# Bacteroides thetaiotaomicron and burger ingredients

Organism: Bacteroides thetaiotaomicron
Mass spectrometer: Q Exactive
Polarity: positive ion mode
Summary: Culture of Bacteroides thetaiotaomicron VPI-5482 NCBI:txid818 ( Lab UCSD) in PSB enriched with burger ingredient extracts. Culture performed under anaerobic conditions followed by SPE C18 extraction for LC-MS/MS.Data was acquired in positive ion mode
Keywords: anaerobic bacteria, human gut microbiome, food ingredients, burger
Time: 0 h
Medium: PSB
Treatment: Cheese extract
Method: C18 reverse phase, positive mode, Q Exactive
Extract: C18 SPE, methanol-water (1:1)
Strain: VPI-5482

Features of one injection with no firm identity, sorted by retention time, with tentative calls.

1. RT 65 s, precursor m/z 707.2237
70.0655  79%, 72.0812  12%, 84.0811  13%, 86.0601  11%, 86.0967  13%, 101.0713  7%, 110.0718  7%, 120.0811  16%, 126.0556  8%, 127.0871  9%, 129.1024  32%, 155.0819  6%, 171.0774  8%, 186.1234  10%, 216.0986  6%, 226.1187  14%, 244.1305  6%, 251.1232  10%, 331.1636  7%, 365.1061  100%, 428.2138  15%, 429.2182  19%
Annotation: Low-mass fragments fit 155.0819 C7H11N2O2+, 129.1024 C6H13N2O+, 127.0871 C6H11N2O+, 126.0556 C6H8NO2+, 120.0811 C8H10N+, 101.0713 C4H9N2O+, 86.0967 C5H12N+, 86.0601 C4H8NO+, 84.0811 C5H10N+, 72.0812 C4H10N+, 70.0655 C4H8N+. Often a marker: 120.0811 (phenylalanine immonium), 70.0655 (proline immonium); isomers are possible.

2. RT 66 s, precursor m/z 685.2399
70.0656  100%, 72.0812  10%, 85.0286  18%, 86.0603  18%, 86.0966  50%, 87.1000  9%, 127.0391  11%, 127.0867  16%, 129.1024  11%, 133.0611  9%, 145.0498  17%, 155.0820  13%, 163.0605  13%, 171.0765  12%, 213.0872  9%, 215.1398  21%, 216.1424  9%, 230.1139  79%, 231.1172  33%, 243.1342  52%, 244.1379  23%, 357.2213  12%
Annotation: Low-mass fragments fit 171.0765 C7H11N2O3+, 163.0605 C6H11O5+, 155.0820 C7H11N2O2+, 129.1024 C6H13N2O+, 127.0867 C6H11N2O+, 127.0391 C6H7O3+, 86.0966 C5H12N+, 86.0603 C4H8NO+, 85.0286 C4H5O2+, 72.0812 C4H10N+, 70.0656 C4H8N+. Often a marker: 86.0966 (leucine or isoleucine immonium), 70.0656 (proline immonium); isomers are possible.

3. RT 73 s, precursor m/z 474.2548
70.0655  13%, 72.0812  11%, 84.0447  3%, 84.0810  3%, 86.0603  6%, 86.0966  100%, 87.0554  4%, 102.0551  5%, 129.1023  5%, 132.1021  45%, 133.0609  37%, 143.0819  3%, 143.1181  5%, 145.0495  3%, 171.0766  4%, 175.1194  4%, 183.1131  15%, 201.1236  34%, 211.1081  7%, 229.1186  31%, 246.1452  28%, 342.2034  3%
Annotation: Best ion formula, uncertain: C20H36N5O8+. This scan alone may not settle the call. (p = 0.87).
Peak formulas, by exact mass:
  m/z 70.0655 C4H8N+
  m/z 72.0812 C4H10N+
  m/z 86.0603 C4H8NO+
  m/z 86.0966 C5H12N+
  m/z 102.0551 C4H8NO2+
  m/z 129.1023 C6H13N2O+
  m/z 132.1021 C6H14NO2+
  m/z 133.0609 C4H9N2O3+
  m/z 143.1181 C7H15N2O+
  m/z 175.1194 C6H15N4O2+
  m/z 183.1131 C9H15N2O2+
  m/z 201.1236 C9H17N2O3+
  m/z 211.1081 C10H15N2O3+
  m/z 229.1186 C10H17N2O4+
  m/z 246.1452 C10H20N3O4+

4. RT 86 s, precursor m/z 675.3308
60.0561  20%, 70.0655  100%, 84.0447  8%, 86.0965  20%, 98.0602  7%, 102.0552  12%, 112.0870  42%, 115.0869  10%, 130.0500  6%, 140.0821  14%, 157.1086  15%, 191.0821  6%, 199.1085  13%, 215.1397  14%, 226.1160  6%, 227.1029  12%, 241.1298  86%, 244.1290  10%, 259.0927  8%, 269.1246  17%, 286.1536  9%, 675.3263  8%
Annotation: [M+H]+ of C27H46N8O12; a weak lead is CC(C)CC(NC(=O)C(CCC(=O)O)NC(=O)C(N)CCCN=C(N)N)C(=O)NC(CCC(=O)O)C(=O)NC(CCC(=O)O)C(=O)O or something close to it. (p = 0.50).
Peak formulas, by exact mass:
  m/z 70.0655 C4H8N+
  m/z 84.0447 C4H6NO+
  m/z 86.0965 C5H12N+
  m/z 98.0602 C5H8NO+
  m/z 102.0552 C4H8NO2+
  m/z 112.0870 C5H10N3+
  m/z 115.0869 C5H11N2O+
  m/z 130.0500 C5H8NO3+
  m/z 140.0821 C6H10N3O+
  m/z 157.1086 C6H13N4O+
  m/z 191.0821 C10H11N2O2+
  m/z 199.1085 C9H15N2O3+
  m/z 215.1397 C10H19N2O3+
  m/z 227.1029 C10H15N2O4+
  m/z 241.1298 C10H17N4O3+
  m/z 244.1290 C10H18N3O4+
  m/z 259.0927 C10H15N2O6+
  m/z 675.3263 C27H47N8O12+ precursor

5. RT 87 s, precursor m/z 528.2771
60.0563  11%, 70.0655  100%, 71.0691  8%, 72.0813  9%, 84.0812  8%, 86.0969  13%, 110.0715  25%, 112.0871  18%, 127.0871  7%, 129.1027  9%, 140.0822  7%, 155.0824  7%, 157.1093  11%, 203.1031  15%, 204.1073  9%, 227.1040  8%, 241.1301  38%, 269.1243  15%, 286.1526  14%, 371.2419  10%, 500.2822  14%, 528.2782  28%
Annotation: Mass differences fit CO to 500.2822. Low-mass fragments fit 140.0822 C6H10N3O+, 129.1027 C6H13N2O+, 127.0871 C6H11N2O+, 112.0871 C5H10N3+, 110.0715 C5H8N3+, 86.0969 C5H12N+, 84.0812 C5H10N+, 72.0813 C4H10N+, 70.0655 C4H8N+. Often a marker: 110.0715 (histidine immonium), 70.0655 (proline immonium); isomers are possible.

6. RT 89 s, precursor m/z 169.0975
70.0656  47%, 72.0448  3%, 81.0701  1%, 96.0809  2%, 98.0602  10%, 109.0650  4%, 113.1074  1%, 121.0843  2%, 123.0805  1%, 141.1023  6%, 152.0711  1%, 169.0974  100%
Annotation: [M+H]+ of C8H12N2O2, probably Cyclo(-Ala-Pro), CC1N=C(O)C2CCCN2C1=O. (p = 0.71).
Peak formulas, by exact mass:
  m/z 70.0656 C4H8N+ pyrrolinium (proline/pyrrolidine immonium)
  m/z 72.0448 C3H6NO+ (C5H7NO lost)
  m/z 98.0602 C5H8NO+ (C3H5NO lost)
  m/z 109.0650 C7H9O+ (CH4N2O lost)
  m/z 141.1023 C7H13N2O+ (CO lost)
  m/z 169.0974 C8H13N2O2+ precursor
Possible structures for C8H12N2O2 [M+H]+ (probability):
  71% Cyclo(-Ala-Pro), CC1N=C(O)C2CCCN2C1=O
  29% other

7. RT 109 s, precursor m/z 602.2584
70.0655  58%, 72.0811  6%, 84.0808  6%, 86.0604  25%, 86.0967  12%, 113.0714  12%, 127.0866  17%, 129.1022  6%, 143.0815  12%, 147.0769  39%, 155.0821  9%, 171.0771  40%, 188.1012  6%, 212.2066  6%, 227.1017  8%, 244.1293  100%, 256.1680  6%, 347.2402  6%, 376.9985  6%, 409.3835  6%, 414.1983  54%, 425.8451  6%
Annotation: Ion C24H40N7O9S+, likely [M+H]+ of C24H39N7O9S; structure open. (p = 0.77).
Peak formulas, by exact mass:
  m/z 70.0655 C4H8N+
  m/z 72.0811 C4H10N+
  m/z 84.0808 C5H10N+
  m/z 86.0604 C4H8NO+
  m/z 86.0967 C5H12N+
  m/z 113.0714 C5H9N2O+
  m/z 127.0866 C6H11N2O+
  m/z 129.1022 C6H13N2O+
  m/z 143.0815 C6H11N2O2+
  m/z 147.0769 C5H11N2O3+
  m/z 155.0821 C7H11N2O2+
  m/z 171.0771 C7H11N2O3+
  m/z 244.1293 C10H18N3O4+

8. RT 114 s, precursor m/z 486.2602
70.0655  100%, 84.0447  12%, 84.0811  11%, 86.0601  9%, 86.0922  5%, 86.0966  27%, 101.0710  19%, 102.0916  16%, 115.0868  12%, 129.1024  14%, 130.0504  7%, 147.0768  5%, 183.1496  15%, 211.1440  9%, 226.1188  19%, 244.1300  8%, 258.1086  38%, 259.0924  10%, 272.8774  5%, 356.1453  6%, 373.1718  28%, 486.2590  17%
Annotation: Low-mass fragments fit 147.0768 C5H11N2O3+, 130.0504 C5H8NO3+, 129.1024 C6H13N2O+, 115.0868 C5H11N2O+, 102.0916 C5H12NO+, 101.0710 C4H9N2O+, 86.0966 C5H12N+, 86.0601 C4H8NO+, 84.0811 C5H10N+, 84.0447 C4H6NO+, 70.0655 C4H8N+. Often a marker: 86.0966 (leucine or isoleucine immonium), 70.0655 (proline immonium); isomers are possible. Tentative formulas, best first: C26H36N3O6+ 0.32.

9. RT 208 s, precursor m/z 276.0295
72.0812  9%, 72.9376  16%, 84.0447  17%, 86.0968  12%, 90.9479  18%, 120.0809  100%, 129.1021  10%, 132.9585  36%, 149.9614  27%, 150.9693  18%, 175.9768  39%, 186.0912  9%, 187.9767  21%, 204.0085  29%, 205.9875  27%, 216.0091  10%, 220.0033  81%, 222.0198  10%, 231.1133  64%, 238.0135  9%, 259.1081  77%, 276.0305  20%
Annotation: Probably not a sample metabolite as such: iron adduct ion, FeC9H16O6+. (p = 0.86)

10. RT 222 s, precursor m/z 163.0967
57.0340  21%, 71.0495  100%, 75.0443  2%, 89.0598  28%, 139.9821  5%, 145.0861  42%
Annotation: [M+H]+ of C7H14O4, probably 1-butyrylglycerol, CCCC(=O)OCC(O)CO. Class: Glycerolipids. (p = 0.77).
Peak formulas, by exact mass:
  m/z 57.0340 C3H5O+
  m/z 71.0495 C4H7O+ (piece *C(=O)CCC)
  m/z 89.0598 C4H9O2+ (piece *OC(=O)CCC)
  m/z 145.0861 C7H13O3+ (H2O lost)
Possible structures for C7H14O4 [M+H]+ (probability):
  77% 1-butyrylglycerol, CCCC(=O)OCC(O)CO
  23% other

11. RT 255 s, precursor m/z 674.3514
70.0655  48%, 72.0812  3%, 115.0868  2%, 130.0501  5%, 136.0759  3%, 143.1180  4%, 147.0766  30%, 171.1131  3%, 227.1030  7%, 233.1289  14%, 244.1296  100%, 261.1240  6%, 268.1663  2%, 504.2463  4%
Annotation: [M+H]+ of C32H47N7O9; a weak lead is CC(N)C(=O)NC(C(=O)N1CCCC1C(=O)NC(Cc1ccc(O)cc1)C(=O)N1CCCC1C(=O)NC(CCC(N)=O)C(=O)O)C(C)C or something close to it. (p = 0.52).
Peak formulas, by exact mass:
  m/z 70.0655 C4H8N+
  m/z 130.0501 C5H8NO3+
  m/z 143.1180 C7H15N2O+
  m/z 147.0766 C5H11N2O3+
  m/z 227.1030 C10H15N2O4+
  m/z 233.1289 C13H17N2O2+
  m/z 244.1296 C10H18N3O4+
  m/z 261.1240 C14H17N2O3+
  m/z 504.2463 C24H34N5O7+
Possible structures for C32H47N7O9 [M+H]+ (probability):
  38% CC(N)C(=O)NC(C(=O)N1CCCC1C(=O)NC(Cc1ccc(O)cc1)C(=O)N1CCCC1C(=O)NC(CCC(N)=O)C(=O)O)C(C)C
  62% other

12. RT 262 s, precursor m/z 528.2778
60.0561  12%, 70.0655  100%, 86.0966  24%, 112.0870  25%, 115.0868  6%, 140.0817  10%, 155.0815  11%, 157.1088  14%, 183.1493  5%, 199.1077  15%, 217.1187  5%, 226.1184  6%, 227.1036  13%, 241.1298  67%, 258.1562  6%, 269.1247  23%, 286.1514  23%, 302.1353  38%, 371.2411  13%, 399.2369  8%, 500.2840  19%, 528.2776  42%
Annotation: Mass differences fit CO to 500.2840. Low-mass fragments fit 157.1088 C6H13N4O+, 140.0817 C6H10N3O+, 115.0868 C5H11N2O+, 112.0870 C5H10N3+, 86.0966 C5H12N+, 70.0655 C4H8N+. Often a marker: 86.0966 (leucine or isoleucine immonium), 70.0655 (proline immonium); isomers are possible.

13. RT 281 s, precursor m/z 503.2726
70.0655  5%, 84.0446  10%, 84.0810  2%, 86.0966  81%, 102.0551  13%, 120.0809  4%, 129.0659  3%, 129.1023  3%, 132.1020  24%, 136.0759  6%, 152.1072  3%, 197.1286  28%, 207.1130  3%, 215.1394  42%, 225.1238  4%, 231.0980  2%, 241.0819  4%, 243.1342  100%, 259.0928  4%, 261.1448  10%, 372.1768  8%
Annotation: [M+H]+ of C22H38N4O9; a weak lead is CC(C)CC(N)C(=O)NC(CCC(=O)O)C(=O)NC(CCC(=O)O)C(=O)NC(CC(C)C)C(=O)O or something close to it. (p = 0.52).
Peak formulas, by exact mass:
  m/z 70.0655 C4H8N+
  m/z 84.0446 C4H6NO+
  m/z 86.0966 C5H12N+
  m/z 102.0551 C4H8NO2+
  m/z 132.1020 C6H14NO2+
  m/z 136.0759 C8H10NO+
  m/z 197.1286 C10H17N2O2+
  m/z 215.1394 C10H19N2O3+
  m/z 225.1238 C11H17N2O3+
  m/z 241.0819 C10H13N2O5+
  m/z 243.1342 C11H19N2O4+
  m/z 259.0928 C10H15N2O6+
  m/z 261.1448 C11H21N2O5+
  m/z 372.1768 C16H26N3O7+
Possible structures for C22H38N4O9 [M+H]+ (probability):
  34% CC(C)CC(N)C(=O)NC(CCC(=O)O)C(=O)NC(CCC(=O)O)C(=O)NC(CC(C)C)C(=O)O
  66% other

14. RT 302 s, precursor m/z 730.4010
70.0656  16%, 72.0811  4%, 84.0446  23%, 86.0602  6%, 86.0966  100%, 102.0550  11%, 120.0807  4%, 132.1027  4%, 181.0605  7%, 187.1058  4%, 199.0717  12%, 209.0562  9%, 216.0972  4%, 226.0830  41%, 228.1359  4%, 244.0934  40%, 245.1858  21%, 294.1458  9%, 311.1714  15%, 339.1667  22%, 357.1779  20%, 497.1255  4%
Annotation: Low-mass fragments fit 102.0550 C4H8NO2+, 86.0966 C5H12N+, 86.0602 C4H8NO+, 84.0446 C4H6NO+, 70.0656 C4H8N+. Often a marker: 86.0966 (leucine or isoleucine immonium), 84.0446 (glutamate or glutamine fragment), 70.0656 (proline immonium); isomers are possible.

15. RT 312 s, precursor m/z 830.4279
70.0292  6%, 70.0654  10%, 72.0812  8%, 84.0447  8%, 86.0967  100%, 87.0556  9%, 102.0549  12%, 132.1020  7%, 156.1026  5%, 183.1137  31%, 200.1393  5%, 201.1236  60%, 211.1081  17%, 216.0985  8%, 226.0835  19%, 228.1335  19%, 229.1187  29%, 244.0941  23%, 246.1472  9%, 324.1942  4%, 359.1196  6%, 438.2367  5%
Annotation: Ion C35H60N9O14+, likely [M+H]+ of C35H59N9O14; structure open. (p = 0.82).
Peak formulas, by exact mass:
  m/z 70.0292 C3H4NO+
  m/z 70.0654 C4H8N+
  m/z 72.0812 C4H10N+
  m/z 84.0447 C4H6NO+
  m/z 86.0967 C5H12N+
  m/z 87.0556 C3H7N2O+
  m/z 102.0549 C4H8NO2+
  m/z 132.1020 C6H14NO2+
  m/z 156.1026 C8H14NO2+
  m/z 183.1137 C9H15N2O2+
  m/z 200.1393 C9H18N3O2+
  m/z 201.1236 C9H17N2O3+
  m/z 211.1081 C10H15N2O3+
  m/z 216.0985 C8H14N3O4+
  m/z 228.1335 C8H16N6O2+•
  m/z 229.1187 C10H17N2O4+
  m/z 246.1472 C11H16N7+
  m/z 324.1942 C17H22N7+

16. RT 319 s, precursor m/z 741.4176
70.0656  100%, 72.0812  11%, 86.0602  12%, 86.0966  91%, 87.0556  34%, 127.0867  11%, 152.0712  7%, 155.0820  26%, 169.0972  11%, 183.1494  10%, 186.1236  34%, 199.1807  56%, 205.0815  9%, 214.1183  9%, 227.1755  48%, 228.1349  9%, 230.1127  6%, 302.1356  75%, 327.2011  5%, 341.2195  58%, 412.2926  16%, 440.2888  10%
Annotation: Low-mass fragments fit 155.0820 C7H11N2O2+, 152.0712 C8H10NO2+, 127.0867 C6H11N2O+, 87.0556 C3H7N2O+, 86.0966 C5H12N+, 86.0602 C4H8NO+, 72.0812 C4H10N+, 70.0656 C4H8N+. Often a marker: 86.0966 (leucine or isoleucine immonium), 70.0656 (proline immonium); isomers are possible.

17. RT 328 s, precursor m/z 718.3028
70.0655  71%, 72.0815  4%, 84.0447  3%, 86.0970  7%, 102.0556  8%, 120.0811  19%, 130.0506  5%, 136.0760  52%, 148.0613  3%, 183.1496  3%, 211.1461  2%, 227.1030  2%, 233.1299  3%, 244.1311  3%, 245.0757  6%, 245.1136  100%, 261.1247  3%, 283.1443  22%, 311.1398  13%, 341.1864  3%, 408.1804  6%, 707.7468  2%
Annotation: Low-mass fragments fit 136.0760 C8H10NO+, 120.0811 C8H10N+, 102.0556 C4H8NO2+, 86.0970 C5H12N+, 70.0655 C4H8N+. Often a marker: 136.0760 (tyrosine immonium), 120.0811 (phenylalanine immonium), 70.0655 (proline immonium); isomers are possible.

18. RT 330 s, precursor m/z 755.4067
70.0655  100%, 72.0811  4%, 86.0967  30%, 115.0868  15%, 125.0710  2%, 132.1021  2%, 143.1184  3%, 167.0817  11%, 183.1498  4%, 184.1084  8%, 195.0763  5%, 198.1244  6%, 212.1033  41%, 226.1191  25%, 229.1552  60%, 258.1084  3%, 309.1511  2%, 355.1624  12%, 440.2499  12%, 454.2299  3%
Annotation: Low-mass fragments fit 167.0817 C8H11N2O2+, 115.0868 C5H11N2O+, 86.0967 C5H12N+, 70.0655 C4H8N+. Often a marker: 86.0967 (leucine or isoleucine immonium), 70.0655 (proline immonium); isomers are possible.

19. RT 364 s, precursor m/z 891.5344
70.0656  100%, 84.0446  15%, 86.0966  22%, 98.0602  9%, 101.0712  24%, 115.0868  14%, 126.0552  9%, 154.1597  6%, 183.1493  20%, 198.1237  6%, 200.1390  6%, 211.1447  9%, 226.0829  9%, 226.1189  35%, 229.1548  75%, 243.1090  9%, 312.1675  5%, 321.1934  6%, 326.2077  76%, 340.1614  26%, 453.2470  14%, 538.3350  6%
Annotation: [M+H]+ of C42H70N10O11; a weak lead is CCC(C)C(NC(=O)C(CC(N)=O)NC(=O)C(CCC(N)=O)NC(=O)C1CCCN1C(=O)C(N)CC(C)C)C(=O)N1CCCC1C(=O)N1CCCC1C(=O)NC(CC(C)C)C(=O)O or something close to it. (p = 0.52).
Peak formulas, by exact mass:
  m/z 70.0656 C4H8N+
  m/z 84.0446 C4H6NO+
  m/z 86.0966 C5H12N+
  m/z 98.0602 C5H8NO+
  m/z 101.0712 C4H9N2O+
  m/z 115.0868 C5H11N2O+
  m/z 126.0552 C6H8NO2+
  m/z 154.1597 C10H20N+
  m/z 183.1493 C10H19N2O+
  m/z 198.1237 C9H16N3O2+
  m/z 200.1390 C9H18N3O2+
  m/z 211.1447 C11H19N2O2+
  m/z 226.1189 C10H16N3O3+
  m/z 229.1548 C11H21N2O3+
  m/z 243.1090 C9H15N4O4+
  m/z 321.1934 C16H25N4O3+
  m/z 326.2077 C16H28N3O4+
Possible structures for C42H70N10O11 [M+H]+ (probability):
  35% CCC(C)C(NC(=O)C(CC(N)=O)NC(=O)C(CCC(N)=O)NC(=O)C1CCCN1C(=O)C(N)CC(C)C)C(=O)N1CCCC1C(=O)N1CCCC1C(=O)NC(CC(C)C)C(=O)O
  65% other

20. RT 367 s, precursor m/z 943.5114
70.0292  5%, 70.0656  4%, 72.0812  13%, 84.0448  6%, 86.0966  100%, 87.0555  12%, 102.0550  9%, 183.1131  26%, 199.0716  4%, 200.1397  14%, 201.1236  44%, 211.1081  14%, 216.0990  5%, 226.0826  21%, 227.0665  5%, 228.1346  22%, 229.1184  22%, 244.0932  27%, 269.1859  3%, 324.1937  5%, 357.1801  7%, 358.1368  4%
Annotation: Best ion formula, uncertain: C41H71N10O15+. (p = 0.75).
Peak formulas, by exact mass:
  m/z 70.0292 C3H4NO+
  m/z 70.0656 C4H8N+
  m/z 72.0812 C4H10N+
  m/z 84.0448 C4H6NO+
  m/z 86.0966 C5H12N+
  m/z 87.0555 C3H7N2O+
  m/z 102.0550 C4H8NO2+
  m/z 183.1131 C9H15N2O2+
  m/z 200.1397 C9H18N3O2+
  m/z 201.1236 C9H17N2O3+
  m/z 211.1081 C10H15N2O3+
  m/z 226.0826 C9H12N3O4+
  m/z 227.0665 C9H11N2O5+
  m/z 228.1346 C10H18N3O3+
  m/z 229.1184 C10H17N2O4+
  m/z 244.0932 C9H14N3O5+

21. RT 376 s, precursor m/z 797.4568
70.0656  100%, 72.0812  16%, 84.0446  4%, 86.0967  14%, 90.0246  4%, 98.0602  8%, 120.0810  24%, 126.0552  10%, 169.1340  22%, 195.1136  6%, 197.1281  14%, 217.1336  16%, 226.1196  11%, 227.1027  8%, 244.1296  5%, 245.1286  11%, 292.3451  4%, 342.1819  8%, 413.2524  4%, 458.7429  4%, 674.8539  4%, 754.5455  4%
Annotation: Ion C40H61N8O9+, likely [M+H]+ of C40H60N8O9; structure open. (p = 0.80).
Peak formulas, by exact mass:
  m/z 70.0656 C4H8N+
  m/z 72.0812 C4H10N+
  m/z 86.0967 C5H12N+
  m/z 98.0602 C5H8NO+
  m/z 120.0810 C8H10N+
  m/z 126.0552 C6H8NO2+
  m/z 169.1340 C9H17N2O+
  m/z 195.1136 C10H15N2O2+
  m/z 197.1281 C10H17N2O2+
  m/z 217.1336 C13H17N2O+
  m/z 226.1196 C10H16N3O3+
  m/z 227.1027 C10H15N2O4+
  m/z 244.1296 C10H18N3O4+
  m/z 245.1286 C14H17N2O2+
  m/z 342.1819 C19H24N3O3+
Possible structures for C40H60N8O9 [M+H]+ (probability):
  48% CC(C)CC(NC(=O)C(Cc1ccccc1)NC(=O)C1CCCN1C(=O)C1CCCN1C(=O)C(N)C(C)C)C(=O)NC(CCC(N)=O)C(=O)N1CCCC1C(=O)O
  52% other

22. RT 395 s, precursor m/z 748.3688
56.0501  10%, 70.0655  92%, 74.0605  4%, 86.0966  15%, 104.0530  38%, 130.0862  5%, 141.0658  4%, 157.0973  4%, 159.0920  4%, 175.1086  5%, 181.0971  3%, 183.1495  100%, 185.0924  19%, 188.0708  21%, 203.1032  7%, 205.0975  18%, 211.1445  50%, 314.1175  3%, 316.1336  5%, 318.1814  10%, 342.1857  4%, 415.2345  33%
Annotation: [M+H]+ of C35H53N7O9S; a weak lead is CSCCC(NC(=O)C(NC(=O)C(N)C(C)O)C(C)O)C(=O)N1CCCC1C(=O)NC(CC(C)C)C(=O)NC(Cc1c[nH]c2ccccc12)C(=O)O or something close to it. (p = 0.51).
Peak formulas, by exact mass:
  m/z 56.0501 C3H6N+
  m/z 70.0655 C4H8N+
  m/z 86.0966 C5H12N+
  m/z 104.0530 C4H10NS+
  m/z 130.0862 C6H12NO2+
  m/z 141.0658 C6H9N2O2+
  m/z 175.1086 C7H15N2O3+
  m/z 183.1495 C10H19N2O+
  m/z 185.0924 C8H13N2O3+
  m/z 203.1032 C8H15N2O4+
  m/z 205.0975 C11H13N2O2+
  m/z 211.1445 C11H19N2O2+
  m/z 318.1814 C17H24N3O3+
Possible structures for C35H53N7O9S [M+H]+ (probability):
  33% CSCCC(NC(=O)C(NC(=O)C(N)C(C)O)C(C)O)C(=O)N1CCCC1C(=O)NC(CC(C)C)C(=O)NC(Cc1c[nH]c2ccccc12)C(=O)O
  67% other
